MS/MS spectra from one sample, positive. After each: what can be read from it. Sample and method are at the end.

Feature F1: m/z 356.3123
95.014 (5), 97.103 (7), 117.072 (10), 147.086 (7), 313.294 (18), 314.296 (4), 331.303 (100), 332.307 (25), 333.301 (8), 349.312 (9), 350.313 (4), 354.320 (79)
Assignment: Tentative composition C19H43NNaO3+. Another ion of the same compound would help confirm this. RT = 473 s

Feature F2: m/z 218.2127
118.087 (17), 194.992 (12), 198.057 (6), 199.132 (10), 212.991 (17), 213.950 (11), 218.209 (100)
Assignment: Tentative composition C12H28NO2+. A better scan would help confirm this. RT = 202 s

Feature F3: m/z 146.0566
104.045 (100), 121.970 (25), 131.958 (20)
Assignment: Tentative composition C4H8N3O3+. RT = 459 s

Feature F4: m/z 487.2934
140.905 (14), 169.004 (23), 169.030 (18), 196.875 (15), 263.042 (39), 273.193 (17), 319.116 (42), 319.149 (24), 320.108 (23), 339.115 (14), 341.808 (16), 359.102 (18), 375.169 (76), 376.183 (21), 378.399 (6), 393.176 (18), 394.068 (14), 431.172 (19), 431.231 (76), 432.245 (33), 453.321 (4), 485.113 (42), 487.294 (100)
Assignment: Tentative composition C29H40N2NaO3+. RT = 419 s

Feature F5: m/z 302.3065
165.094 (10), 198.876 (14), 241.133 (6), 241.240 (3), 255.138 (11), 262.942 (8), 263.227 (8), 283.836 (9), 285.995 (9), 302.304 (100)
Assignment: Tentative composition C18H40NO2+. RT = 317 s

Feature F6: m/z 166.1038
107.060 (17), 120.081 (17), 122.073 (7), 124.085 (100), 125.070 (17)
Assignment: No annotation. RT = 545 s

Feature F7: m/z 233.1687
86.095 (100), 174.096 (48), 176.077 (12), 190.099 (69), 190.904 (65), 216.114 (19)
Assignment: Losses from the precursor: C3H9N to 174.096. Small ions: 86.095 C5H12N+. RT = 514 s

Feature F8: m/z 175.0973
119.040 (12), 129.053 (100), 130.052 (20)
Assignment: Tentative composition C8H15O4+. RT = 218 s.
Peaks:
129.053 C6H9O3+

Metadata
MS platform: maXis
Run type: blank
Dataset: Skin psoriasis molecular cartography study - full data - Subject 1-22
